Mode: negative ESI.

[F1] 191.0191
high (>50%): 111.0084 [C5H3O3-] | mid (15-50%): 172.9968 | low (<15%): 129.0195
ID: C6H7O7-; most likely C6H8O7 as [M-H]-. No structure assigned. (p = 0.70). Retention 540 s. Collision energy 35.
Candidates for C6H8O7 [M-H]-, with the chance of each: Citric acid, O=C(O)CC(O)(CC(=O)O)C(=O)O: 32% | Glucaro-1,4-lactone, O=C1OC(C(O)C(=O)O)C(O)C1O: 9% | Isocitric acid, O=C(O)CC(C(=O)O)C(O)C(=O)O: 4% | none of these: 55%

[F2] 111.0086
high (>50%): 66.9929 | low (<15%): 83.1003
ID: Best ion formula, uncertain: C5H3O3-. May be an in-source fragment. Much of the strong signal is not assigned to this ion. Retention 541 s. Collision energy 35.

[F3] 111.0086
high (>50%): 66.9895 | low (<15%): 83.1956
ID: Best ion formula, uncertain: C5H3O3-. May be an in-source fragment. Much of the strong signal is not assigned to this ion. Retention 542 s. Collision energy 35.

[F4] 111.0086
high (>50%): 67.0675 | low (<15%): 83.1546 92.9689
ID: Best ion formula, uncertain: C5H3O3-. May be an in-source fragment. Much of the strong signal is not assigned to this ion. Retention 544 s. Collision energy 35.

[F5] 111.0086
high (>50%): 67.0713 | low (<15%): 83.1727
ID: Best ion formula, uncertain: C5H3O3-. May be an in-source fragment. Much of the strong signal is not assigned to this ion. Retention 546 s. Collision energy 35.

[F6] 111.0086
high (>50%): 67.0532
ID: Best ion formula, uncertain: C5H3O3-. May be an in-source fragment. Much of the strong signal is not assigned to this ion. Retention 548 s. Collision energy 35.

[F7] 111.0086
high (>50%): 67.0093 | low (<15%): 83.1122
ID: Best ion formula, uncertain: C5H3O3-. May be an in-source fragment. Much of the strong signal is not assigned to this ion. Retention 549 s. Collision energy 35.

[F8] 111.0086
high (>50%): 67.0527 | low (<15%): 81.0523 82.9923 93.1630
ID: Composition C5H3O3-; not identified further. A better scan would help confirm this. Much of the strong signal is not assigned to this ion. Retention 551 s. Collision energy 35.

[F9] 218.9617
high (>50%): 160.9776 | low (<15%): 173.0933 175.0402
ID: Best ion formula, uncertain: C8H5Cl2O3-. A better scan would help confirm this. Much of the strong signal is not assigned to this ion. Retention 551 s. Collision energy 35.

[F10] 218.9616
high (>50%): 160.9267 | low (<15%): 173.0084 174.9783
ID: Best ion formula, uncertain: C8H5Cl2O3-. A better scan would help confirm this. Much of the strong signal is not assigned to this ion. Retention 553 s. Collision energy 35.

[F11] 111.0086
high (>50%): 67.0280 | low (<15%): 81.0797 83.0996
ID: Composition C5H3O3-; not identified further. A better scan would help confirm this. Much of the strong signal is not assigned to this ion. Retention 553 s. Collision energy 35.

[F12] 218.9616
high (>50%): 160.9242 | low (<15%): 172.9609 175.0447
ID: Composition C8H5Cl2O3-; not identified further. A better scan would help confirm this. Much of the strong signal is not assigned to this ion. Retention 556 s. Collision energy 35.

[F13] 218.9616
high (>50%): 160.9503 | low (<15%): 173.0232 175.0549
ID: Composition C8H5Cl2O3-; not identified further. A better scan would help confirm this. Much of the strong signal is not assigned to this ion. Retention 559 s. Collision energy 35.

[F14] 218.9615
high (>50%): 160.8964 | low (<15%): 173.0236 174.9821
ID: Best ion formula, uncertain: C8H5Cl2O3-. A better scan would help confirm this. Much of the strong signal is not assigned to this ion. Retention 561 s. Collision energy 35.

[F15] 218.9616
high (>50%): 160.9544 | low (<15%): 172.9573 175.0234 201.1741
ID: Composition C8H5Cl2O3-; not identified further. A better scan would help confirm this. Much of the strong signal is not assigned to this ion. Retention 571 s. Collision energy 35.

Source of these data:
Listed for the study as a whole: Jatropha curcas, blank sample
Acquired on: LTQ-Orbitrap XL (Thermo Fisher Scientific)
Sample metadata: isolate: KDRI2022_SE15_JC0002; organism: Jatropha curcas; dev stage: stage 2; tissue: fruit
Study: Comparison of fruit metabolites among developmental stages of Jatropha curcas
